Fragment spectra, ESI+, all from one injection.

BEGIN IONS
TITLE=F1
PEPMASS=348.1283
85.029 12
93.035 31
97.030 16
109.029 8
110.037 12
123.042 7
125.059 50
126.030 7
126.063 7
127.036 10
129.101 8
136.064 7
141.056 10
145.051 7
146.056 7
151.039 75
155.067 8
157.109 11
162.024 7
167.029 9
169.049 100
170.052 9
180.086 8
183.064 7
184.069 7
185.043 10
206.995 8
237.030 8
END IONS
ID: Best ion formula, uncertain: C14H22NO9+. Observed at 209 s.
Possible structures for C14H18O9 [M+NH4]+ (probability): Vanillic acid 4-beta-d-glucoside, COc1cc(C(=O)O)ccc1OC1OC(CO)C(O)C(O)C1O, p=0.05; COc1cc(C(=O)OC2C(O)C(O)C(O)C(O)C2O)ccc1O, p=0.03; Cc1c(O)cc(C(=O)OC2OC(CO)C(O)C(O)C2O)cc1O, p=0.03; other, p=0.89
Assigned peaks: 85.029 C4H5O2+; 97.030 C5H5O2+; 109.029 C6H5O2+; 125.059 C7H9O2+; 145.051 C6H9O4+; 151.039 C8H7O3+ (loss of C6H15NO6); 169.049 C8H9O4+ (loss of C6H13NO5); 180.086 C6H14NO5+ (loss of C8H8O4); 183.064 C9H11O4+ (loss of C5H11NO5); 185.043 C8H9O5+ (loss of C6H13NO4)

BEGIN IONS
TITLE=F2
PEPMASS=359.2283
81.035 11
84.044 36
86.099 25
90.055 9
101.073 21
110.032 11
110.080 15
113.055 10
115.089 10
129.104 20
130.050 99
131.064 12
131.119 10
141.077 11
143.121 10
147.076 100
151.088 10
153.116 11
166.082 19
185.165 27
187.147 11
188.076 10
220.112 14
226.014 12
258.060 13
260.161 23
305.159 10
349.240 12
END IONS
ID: Likely formula C16H30N4O5 ([M+H]+, ion C16H31N4O5+). Likely class: Polypeptides. A better scan would help confirm this. Observed at 160 s.
Possible structures for C16H30N4O5 [M+H]+ (probability): Val-Leu-Gln, CC(C)CC(NC(=O)C(N)C(C)C)C(=O)NC(CCC(N)=O)C(=O)O, p=0.24; Val-Ile-Gln, CCC(C)C(NC(=O)C(N)C(C)C)C(=O)NC(CCC(N)=O)C(=O)O, p=0.09; other, p=0.67
Assigned peaks: 81.035 C5H5O+; 84.044 C4H6NO+; 90.055 C3H8NO2+; 130.050 C5H8NO3+; 131.119 C6H15N2O+; 141.077 C5H9N4O+; 147.076 C5H11N2O3+; 151.088 C8H11N2O+; 166.082 C4H12N3O4+ (loss of C12H19NO); 185.165 C10H21N2O+ (loss of C6H10N2O4); 187.147 C14H19+ (loss of C2H12N4O5); 260.161 C11H22N3O4+ (loss of C5H9NO)

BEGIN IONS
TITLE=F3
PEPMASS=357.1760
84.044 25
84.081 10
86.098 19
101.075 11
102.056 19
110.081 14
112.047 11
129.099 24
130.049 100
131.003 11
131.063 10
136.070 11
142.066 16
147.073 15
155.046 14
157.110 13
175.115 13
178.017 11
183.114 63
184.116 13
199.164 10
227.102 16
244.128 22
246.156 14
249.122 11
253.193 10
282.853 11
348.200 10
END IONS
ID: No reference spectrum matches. No confident formula. By mass alone: 102.056 C4H8NO2+, 84.081 C5H10N+. Observed at 177 s.

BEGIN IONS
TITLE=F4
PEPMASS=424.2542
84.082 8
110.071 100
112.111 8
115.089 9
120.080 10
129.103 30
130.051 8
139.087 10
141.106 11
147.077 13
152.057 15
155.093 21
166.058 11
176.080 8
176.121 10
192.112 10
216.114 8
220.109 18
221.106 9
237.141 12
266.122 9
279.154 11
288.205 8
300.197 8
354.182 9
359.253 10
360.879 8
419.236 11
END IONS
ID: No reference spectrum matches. No confident formula. By mass alone: 112.111 C7H14N+, 84.082 C5H10N+. Observed at 178 s.

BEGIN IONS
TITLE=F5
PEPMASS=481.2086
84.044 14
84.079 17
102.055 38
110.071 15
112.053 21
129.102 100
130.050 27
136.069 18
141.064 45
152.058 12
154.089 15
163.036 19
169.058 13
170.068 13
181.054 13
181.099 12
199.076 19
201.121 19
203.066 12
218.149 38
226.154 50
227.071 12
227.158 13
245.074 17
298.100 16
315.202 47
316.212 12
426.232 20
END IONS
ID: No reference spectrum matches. No confident formula. By mass alone: 102.055 C4H8NO2+, 84.044 C4H6NO+. Observed at 221 s.

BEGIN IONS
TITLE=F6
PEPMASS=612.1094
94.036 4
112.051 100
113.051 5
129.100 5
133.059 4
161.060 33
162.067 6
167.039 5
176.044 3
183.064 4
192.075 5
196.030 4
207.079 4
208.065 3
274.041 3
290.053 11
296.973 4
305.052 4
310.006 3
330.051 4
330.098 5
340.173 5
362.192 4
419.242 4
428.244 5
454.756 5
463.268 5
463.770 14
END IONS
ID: Best ion formula, uncertain: C19H28N5O14P2+. Likely class: Pyrimidine nucleotides. Observed at 199 s.
Possible structures for C19H27N5O14P2 [M+H]+ (probability): Cc1cn(C2CC(O)C(COP(=O)(O)OC3CC(n4ccc(N)nc4=O)OC3COP(=O)(O)O)O2)c(=O)[nH]c1=O, p=0.09; Cc1cn(C2CC(O)C(C(OP(=O)(O)O)C3CC(n4ccc(N)nc4=O)OC3COP(=O)(O)O)O2)c(=O)[nH]c1=O, p=0.05; Cc1cn(C2CC(OP(=O)(O)OCC3OC(n4ccc(N)nc4=O)CC3O)C(COP(=O)(O)O)O2)c(=O)[nH]c1=O, p=0.04; Cc1cn(C2CC(O)C(COP(=O)(O)OP(=O)(O)OCC3OC(n4ccc(N)nc4=O)CC3O)O2)c(=O)[nH]c1=O, p=0.04; Cc1cn(C2CC(OP(=O)(O)OCC3OC(n4ccc(N)nc4=O)CC3OP(=O)(O)O)C(CO)O2)c(=O)[nH]c1=O, p=0.03; other, p=0.75

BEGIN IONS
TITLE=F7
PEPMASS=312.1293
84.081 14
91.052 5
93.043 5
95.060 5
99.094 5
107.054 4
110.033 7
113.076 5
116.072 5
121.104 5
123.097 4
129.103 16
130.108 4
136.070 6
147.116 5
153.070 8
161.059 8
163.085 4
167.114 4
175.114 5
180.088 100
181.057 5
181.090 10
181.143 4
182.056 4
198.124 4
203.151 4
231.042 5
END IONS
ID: Tentatively N2,N2-Dimethylguanosine, CN(C)c1nc2c(ncn2C2OC(CO)C(O)C2O)c(=O)[nH]1 (C12H17N5O5, [M+H]+). Likely class: Purine nucleosides. Observed at 220 s.
Possible structures for C12H17N5O5 [M+H]+ (probability): N2,N2-Dimethylguanosine, CN(C)c1nc2c(ncn2C2OC(CO)C(O)C2O)c(=O)[nH]1, p=0.56; other, p=0.44
Assigned peaks: 84.081 C5H10N+; 95.060 C5H7N2+; 136.070 C3H10N3O3+ (loss of C9H8N2O2); 180.088 C7H10N5O+ (loss of C5H8O4)

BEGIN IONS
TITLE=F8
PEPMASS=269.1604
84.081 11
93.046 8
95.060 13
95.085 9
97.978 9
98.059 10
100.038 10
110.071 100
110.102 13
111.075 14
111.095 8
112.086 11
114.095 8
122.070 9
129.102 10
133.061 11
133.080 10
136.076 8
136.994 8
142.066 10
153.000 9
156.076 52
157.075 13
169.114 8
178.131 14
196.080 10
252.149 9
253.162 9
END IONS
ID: Likely formula C12H20N4O3 ([M+H]+, ion C12H21N4O3+). Likely class: Carboxylic acids and derivatives. Observed at 193 s.
Possible structures for C12H20N4O3 [M+H]+ (probability): 2-(6-aminohexanoylamino)-3-(1H-imidazol-5-yl)propanoic acid, NCCCCCC(=O)NC(Cc1cnc[nH]1)C(=O)O, p=0.14; other, p=0.86
Assigned peaks: 84.081 C5H10N+ (loss of C7H11N3O3); 93.046 C5H5N2+ (loss of C7H16N2O3); 95.060 C5H7N2+ (loss of C7H14N2O3); 95.085 C7H11+ (loss of C5H10N4O3); 98.059 C5H8NO+ (loss of C7H13N3O2); 110.071 C5H8N3+ (loss of C7H13NO3); 112.086 C5H10N3+ (loss of C7H11NO3); 122.070 C6H8N3+ (loss of C6H13NO3); 133.061 C4H9N2O3+ (loss of C8H12N2); 136.076 C8H10NO+ (loss of C4H11N3O2); 142.066 C10H8N+ (loss of C2H13N3O3); 156.076 C6H10N3O2+ (loss of C6H11NO); 157.075 C10H9N2+ (loss of C2H12N2O3)

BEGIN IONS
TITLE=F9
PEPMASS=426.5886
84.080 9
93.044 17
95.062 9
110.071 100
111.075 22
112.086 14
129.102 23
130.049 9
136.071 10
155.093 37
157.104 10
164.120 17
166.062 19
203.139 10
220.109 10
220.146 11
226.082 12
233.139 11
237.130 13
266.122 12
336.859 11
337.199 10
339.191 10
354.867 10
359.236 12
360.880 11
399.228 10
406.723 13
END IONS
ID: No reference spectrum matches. No confident formula. By mass alone: 95.062 C5H7N2+, 84.080 C5H10N+. Observed at 175 s.

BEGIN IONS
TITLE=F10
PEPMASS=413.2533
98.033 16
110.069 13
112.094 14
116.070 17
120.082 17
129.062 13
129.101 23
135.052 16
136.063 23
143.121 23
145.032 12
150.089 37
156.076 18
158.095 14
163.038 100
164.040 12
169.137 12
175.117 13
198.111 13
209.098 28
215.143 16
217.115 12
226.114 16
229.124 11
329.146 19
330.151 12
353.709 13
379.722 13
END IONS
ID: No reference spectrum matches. No confident formula. By mass alone: 116.070 C5H10NO2+, 98.033 C3H4N3O+. Observed at 226 s.

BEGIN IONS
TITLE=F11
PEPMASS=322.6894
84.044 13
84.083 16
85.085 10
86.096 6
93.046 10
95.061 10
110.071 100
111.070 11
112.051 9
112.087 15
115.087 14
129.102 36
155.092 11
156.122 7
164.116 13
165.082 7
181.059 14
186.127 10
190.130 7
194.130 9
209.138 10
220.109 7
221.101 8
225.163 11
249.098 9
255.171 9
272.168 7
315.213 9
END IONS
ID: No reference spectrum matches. No confident formula. By mass alone: 115.087 C5H11N2O+, 95.061 C5H7N2+, 86.096 C5H12N+. Observed at 210 s.

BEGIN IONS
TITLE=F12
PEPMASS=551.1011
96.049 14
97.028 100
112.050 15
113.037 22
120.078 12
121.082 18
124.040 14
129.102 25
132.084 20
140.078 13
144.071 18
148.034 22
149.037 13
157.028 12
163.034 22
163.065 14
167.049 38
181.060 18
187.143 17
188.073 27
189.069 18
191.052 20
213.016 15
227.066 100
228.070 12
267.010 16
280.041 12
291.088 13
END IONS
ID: Best ion formula, uncertain: C18H24N4O14P+. Observed at 195 s.
Possible structures for C18H23N4O14P [M+H]+ (probability): Uridylyl-(3',5')-uridine, O=c1ccn(C2OC(COP(=O)(O)OC3C(CO)OC(n4ccc(=O)[nH]c4=O)C3O)C(O)C2O)c(=O)[nH]1, p=0.30; O=c1ccn(C2OC(COP(=O)(O)OC3C(O)C(CO)OC3n3ccc(=O)[nH]c3=O)C(O)C2O)c(=O)[nH]1, p=0.06; other, p=0.64
Assigned peaks: 97.028 C5H5O2+; 112.050 C4H6N3O+; 124.040 C6H6NO2+; 148.034 C3H6N3O4+; 163.034 C4H7N2O5+; 181.060 C8H9N2O3+; 187.143 C9H19N2O2+

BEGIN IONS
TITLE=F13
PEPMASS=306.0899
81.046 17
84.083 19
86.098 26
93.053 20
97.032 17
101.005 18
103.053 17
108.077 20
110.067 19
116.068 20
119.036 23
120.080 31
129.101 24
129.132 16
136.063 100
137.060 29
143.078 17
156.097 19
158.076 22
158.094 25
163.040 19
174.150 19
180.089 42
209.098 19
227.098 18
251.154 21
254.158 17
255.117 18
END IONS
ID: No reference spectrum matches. Tentative formulas, best first: C14H16N3O3S+ (74% of fragment height). By mass alone: 86.098 C5H12N+, 81.046 C4H5N2+. Often a marker: 86.098 (leucine or isoleucine immonium); isomers are possible. Observed at 231 s.

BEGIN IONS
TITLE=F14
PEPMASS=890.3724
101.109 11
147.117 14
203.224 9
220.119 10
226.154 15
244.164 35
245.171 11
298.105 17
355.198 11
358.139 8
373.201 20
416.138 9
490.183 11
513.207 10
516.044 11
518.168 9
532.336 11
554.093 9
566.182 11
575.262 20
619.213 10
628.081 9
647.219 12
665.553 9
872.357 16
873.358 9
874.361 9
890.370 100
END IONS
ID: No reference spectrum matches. No confident formula. Precursor loses H2O to 872.357. By mass alone: 147.117 C11H15+, 101.109 C5H13N2+. Observed at 162 s.

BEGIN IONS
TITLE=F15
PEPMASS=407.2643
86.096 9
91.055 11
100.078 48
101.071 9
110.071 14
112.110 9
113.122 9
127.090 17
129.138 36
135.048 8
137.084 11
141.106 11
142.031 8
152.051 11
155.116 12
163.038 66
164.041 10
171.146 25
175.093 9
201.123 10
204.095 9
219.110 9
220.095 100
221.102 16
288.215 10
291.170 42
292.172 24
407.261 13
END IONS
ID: Likely formula C21H34N4O4 ([M+H]+, ion C21H35N4O4+). A better scan would help confirm this. Observed at 203 s.
Assigned peaks: 86.096 C5H12N+; 91.055 C7H7+; 101.071 C4H9N2O+; 110.071 C5H8N3+; 129.138 C7H17N2+; 155.116 C8H15N2O+; 163.038 C9H7O3+; 201.123 C9H17N2O3+; 219.110 C7H15N4O4+ (loss of C14H20); 221.102 C10H13N4O2+ (loss of C11H22O2); 288.215 C15H30NO4+ (loss of C6H5N3); 291.170 C16H23N2O3+ (loss of C5H12N2O); 407.261 C21H35N4O4+ precursor

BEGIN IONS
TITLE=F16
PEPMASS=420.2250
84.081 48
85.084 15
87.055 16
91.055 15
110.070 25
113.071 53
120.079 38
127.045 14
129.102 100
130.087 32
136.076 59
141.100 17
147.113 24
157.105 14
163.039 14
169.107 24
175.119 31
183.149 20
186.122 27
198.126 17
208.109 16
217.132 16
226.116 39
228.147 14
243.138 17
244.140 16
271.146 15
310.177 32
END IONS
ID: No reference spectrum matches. No confident formula. By mass alone: 130.087 C6H12NO2+, 113.071 C5H9N2O+, 87.055 C3H7N2O+, 84.081 C5H10N+. Often a marker: 84.081 (lysine or pipecolate immonium); isomers are possible. Observed at 225 s.

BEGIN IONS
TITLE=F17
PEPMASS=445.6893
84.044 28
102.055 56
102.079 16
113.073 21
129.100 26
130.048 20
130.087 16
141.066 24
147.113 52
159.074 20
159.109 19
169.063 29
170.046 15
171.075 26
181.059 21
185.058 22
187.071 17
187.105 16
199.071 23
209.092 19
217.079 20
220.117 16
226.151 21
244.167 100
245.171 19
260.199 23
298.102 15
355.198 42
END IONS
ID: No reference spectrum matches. No confident formula. By mass alone: 102.055 C4H8NO2+, 84.044 C4H6NO+. Often a marker: 84.044 (glutamate or glutamine fragment); isomers are possible. Observed at 162 s.

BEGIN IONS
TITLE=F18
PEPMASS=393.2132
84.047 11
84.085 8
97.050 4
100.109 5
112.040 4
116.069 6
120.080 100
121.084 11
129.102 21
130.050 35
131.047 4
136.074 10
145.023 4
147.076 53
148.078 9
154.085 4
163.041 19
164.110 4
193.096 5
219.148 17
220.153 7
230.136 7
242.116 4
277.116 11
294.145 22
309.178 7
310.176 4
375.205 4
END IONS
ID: Tentatively Val-Phe-Gln, CC(C)C(N)C(=O)NC(Cc1ccccc1)C(=O)NC(CCC(N)=O)C(=O)O or a related isomer (C19H28N4O5, [M+H]+). Likely class: Polypeptides. Observed at 226 s.
Possible structures for C19H28N4O5 [M+H]+ (probability): Val-Phe-Gln, CC(C)C(N)C(=O)NC(Cc1ccccc1)C(=O)NC(CCC(N)=O)C(=O)O, p=0.64; Phe-Val-Gln, CC(C)C(NC(=O)C(N)Cc1ccccc1)C(=O)NC(CCC(N)=O)C(=O)O, p=0.10; other, p=0.26
Assigned peaks: 130.050 C5H8NO3+; 145.023 C4H5N2O4+; 147.076 C5H11N2O3+; 154.085 C8H12NO2+; 193.096 C10H13N2O2+; 219.148 C13H19N2O+ (loss of C6H10N2O4); 277.116 C14H17N2O4+ (loss of C5H12N2O); 294.145 C14H20N3O4+ (loss of C5H9NO); 309.178 C16H25N2O4+ (loss of C3H4N2O); 310.176 C15H24N3O4+ (loss of C4H5NO); 375.205 C19H27N4O4+ (loss of H2O)

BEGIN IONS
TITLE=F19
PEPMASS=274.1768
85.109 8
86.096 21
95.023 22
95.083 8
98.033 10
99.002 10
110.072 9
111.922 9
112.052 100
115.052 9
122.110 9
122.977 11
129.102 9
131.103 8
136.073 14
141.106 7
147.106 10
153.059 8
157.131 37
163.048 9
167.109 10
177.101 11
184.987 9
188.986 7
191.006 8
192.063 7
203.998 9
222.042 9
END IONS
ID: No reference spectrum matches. No confident formula. By mass alone: 98.033 C3H4N3O+, 86.096 C5H12N+. Often a marker: 86.096 (leucine or isoleucine immonium); isomers are possible. Observed at 130 s.

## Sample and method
Species: Solanum tuberosum
Acquired on: maXis Impact
Method: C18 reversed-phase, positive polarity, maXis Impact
Material: potato tuber
Flesh color: Purple
Treatment: Baked
Strain: All Blue
Project: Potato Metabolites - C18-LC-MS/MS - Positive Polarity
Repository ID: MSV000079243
